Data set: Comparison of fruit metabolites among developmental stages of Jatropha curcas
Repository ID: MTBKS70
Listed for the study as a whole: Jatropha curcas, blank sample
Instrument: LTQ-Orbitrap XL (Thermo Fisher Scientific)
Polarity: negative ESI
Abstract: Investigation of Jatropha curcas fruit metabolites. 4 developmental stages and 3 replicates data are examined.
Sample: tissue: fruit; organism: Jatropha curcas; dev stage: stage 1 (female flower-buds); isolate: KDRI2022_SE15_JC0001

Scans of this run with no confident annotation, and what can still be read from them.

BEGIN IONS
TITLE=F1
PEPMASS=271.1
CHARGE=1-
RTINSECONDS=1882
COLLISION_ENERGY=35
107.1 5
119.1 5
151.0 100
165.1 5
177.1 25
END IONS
Tentative composition C15H11O5-. This scan alone may not settle the call.

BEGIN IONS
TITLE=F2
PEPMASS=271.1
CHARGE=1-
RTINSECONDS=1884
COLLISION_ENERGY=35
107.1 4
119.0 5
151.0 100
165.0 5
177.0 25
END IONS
Tentative composition C15H11O5-. This scan alone may not settle the call.

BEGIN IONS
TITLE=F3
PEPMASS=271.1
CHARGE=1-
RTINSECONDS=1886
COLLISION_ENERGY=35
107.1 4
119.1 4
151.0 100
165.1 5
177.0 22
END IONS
Tentative composition C15H11O5-. This scan alone may not settle the call.

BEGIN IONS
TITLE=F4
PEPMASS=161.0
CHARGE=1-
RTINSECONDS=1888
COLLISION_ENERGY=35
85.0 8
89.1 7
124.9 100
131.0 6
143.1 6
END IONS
Tentative composition C6H3Cl2O-. Possibly formed in the source.

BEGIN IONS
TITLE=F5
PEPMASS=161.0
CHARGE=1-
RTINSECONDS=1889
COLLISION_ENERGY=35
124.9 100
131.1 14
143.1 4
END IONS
Tentative composition C6H3Cl2O-. Possibly formed in the source.

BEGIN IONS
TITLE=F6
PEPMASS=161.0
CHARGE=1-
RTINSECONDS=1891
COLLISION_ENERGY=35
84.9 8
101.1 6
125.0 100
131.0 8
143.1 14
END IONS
Tentative composition C6H3Cl2O-. Possibly formed in the source.

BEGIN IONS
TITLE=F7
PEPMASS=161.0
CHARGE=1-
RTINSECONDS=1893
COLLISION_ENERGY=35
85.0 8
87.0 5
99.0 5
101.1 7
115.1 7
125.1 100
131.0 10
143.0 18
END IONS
Tentative composition C6H3Cl2O-. Possibly formed in the source.

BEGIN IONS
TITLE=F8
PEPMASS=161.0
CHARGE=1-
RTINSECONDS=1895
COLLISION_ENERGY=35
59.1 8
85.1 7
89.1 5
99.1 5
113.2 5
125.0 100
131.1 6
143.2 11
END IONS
Tentative composition C6H3Cl2O-. Possibly formed in the source.
